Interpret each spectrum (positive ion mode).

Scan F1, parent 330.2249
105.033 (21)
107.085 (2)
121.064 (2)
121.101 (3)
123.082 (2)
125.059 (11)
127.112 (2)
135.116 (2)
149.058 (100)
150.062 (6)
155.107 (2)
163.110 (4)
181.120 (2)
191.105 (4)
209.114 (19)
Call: Likely formula C17H28O5 ([M+NH4]+, ion C17H32NO5+). A better scan would help confirm this. It comes off at 4.3 min.
Peak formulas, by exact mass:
- 149.058 C9H9O2+
- 125.059 C7H9O2+
- 105.033 C7H5O+

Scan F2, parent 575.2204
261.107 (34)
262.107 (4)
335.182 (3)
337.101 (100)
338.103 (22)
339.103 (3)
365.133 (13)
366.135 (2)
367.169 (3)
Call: Ion formula probably C31H36NaO9+. Some main peaks are unassigned, so the spectrum may be mixed. It comes off at 4.5 min.

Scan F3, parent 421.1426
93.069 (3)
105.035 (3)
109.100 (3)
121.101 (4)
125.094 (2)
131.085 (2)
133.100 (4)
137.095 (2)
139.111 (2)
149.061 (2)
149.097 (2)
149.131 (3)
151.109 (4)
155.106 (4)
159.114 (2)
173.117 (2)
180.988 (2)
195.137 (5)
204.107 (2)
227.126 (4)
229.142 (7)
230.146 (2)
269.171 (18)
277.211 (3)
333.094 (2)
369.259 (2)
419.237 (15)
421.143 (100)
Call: Ion formula probably C19H26NaO9+. A better scan would help confirm this. It comes off at 4.5 min.
Peak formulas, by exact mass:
- 421.143 C19H26NaO9+ precursor
- 173.117 C9H17O3+
- 151.109 C8H16NaO+
- 149.097 C10H13O+
- 149.061 C9H9O2+
- 125.094 C6H14NaO+
- 105.035 C7H5O+

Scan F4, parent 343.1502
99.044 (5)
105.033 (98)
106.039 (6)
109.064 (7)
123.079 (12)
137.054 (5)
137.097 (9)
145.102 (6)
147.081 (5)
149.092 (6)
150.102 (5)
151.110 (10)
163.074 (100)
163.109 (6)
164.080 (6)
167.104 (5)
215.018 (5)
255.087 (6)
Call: [M+H]+ of C20H22O5; a weak lead is Di(propylene glycol) dibenzoate, CC(COCC(C)OC(=O)c1ccccc1)OC(=O)c1ccccc1 or something close to it. A better scan would help confirm this. It comes off at 4.4 min.
Peak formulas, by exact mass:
- 163.074 C10H11O2+
- 147.081 C10H11O+
- 145.102 C11H13+
- 137.097 C9H13O+
- 109.064 C7H9O+
- 105.033 C7H5O+
- 99.044 C5H7O2+
Candidates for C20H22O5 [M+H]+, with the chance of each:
- 0.44 Di(propylene glycol) dibenzoate, CC(COCC(C)OC(=O)c1ccccc1)OC(=O)c1ccccc1
- 0.14 2-(2-benzoyloxypropoxy)propyl benzoate, CC(COC(=O)c1ccccc1)OCC(C)OC(=O)c1ccccc1
- 0.11 3-(3-benzoyloxypropoxy)propyl benzoate, O=C(OCCCOCCCOC(=O)c1ccccc1)c1ccccc1
- 0.04 2-(1-benzoyloxypropan-2-yloxy)propyl benzoate, CC(COC(=O)c1ccccc1)OC(C)COC(=O)c1ccccc1
- 0.27 other

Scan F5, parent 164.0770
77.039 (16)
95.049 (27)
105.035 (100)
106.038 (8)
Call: Ion formula C10H11O2+; adduct and structure open. The selected precursor is its M+1 isotope peak. It comes off at 4.5 min.

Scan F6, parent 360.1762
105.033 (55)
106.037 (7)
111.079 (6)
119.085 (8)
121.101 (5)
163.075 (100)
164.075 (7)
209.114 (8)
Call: [M+NH4]+ of C20H22O5; best candidate, uncertain: Di(propylene glycol) dibenzoate, CC(COCC(C)OC(=O)c1ccccc1)OC(=O)c1ccccc1. It comes off at 4.3 min.
Peak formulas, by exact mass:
- 163.075 C10H11O2+
- 121.101 C9H13+
- 119.085 C9H11+
- 111.079 C7H11O+
- 105.033 C7H5O+
Candidates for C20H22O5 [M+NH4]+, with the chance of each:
- 0.62 Di(propylene glycol) dibenzoate, CC(COCC(C)OC(=O)c1ccccc1)OC(=O)c1ccccc1
- 0.14 2-(2-benzoyloxypropoxy)propyl benzoate, CC(COC(=O)c1ccccc1)OCC(C)OC(=O)c1ccccc1
- 0.06 2-(1-benzoyloxypropan-2-yloxy)propyl benzoate, CC(COC(=O)c1ccccc1)OC(C)COC(=O)c1ccccc1
- 0.04 3-(3-benzoyloxypropoxy)propyl benzoate, O=C(OCCCOCCCOC(=O)c1ccccc1)c1ccccc1
- 0.14 other

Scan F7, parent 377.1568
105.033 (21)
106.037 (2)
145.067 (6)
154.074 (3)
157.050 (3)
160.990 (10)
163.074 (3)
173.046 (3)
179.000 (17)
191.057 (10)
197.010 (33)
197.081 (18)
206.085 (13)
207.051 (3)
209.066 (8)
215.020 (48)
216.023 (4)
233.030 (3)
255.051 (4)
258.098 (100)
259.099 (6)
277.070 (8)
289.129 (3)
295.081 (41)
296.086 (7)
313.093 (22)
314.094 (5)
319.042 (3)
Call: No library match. Formula candidates: C16H29N2O4S2+ (94% of fragment height). It comes off at 4.6 min.

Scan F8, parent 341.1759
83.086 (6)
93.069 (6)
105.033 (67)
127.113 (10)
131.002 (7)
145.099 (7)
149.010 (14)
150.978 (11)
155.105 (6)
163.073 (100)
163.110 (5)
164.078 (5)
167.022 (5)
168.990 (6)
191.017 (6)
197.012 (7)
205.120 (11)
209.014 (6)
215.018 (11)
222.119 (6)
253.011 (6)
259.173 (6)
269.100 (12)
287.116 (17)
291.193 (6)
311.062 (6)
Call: Ion formula probably C19H26NaO4+. Another ion of the same compound would help confirm this. It comes off at 4.6 min.
Peak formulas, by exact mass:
- 163.110 C9H16NaO+
- 163.073 C8H12NaO2+
- 155.105 C7H16NaO2+
- 127.113 C8H15O+
- 105.033 C7H5O+
- 83.086 C6H11+

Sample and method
Species: Homo sapiens
Mass spectrometer: maXis
Preparation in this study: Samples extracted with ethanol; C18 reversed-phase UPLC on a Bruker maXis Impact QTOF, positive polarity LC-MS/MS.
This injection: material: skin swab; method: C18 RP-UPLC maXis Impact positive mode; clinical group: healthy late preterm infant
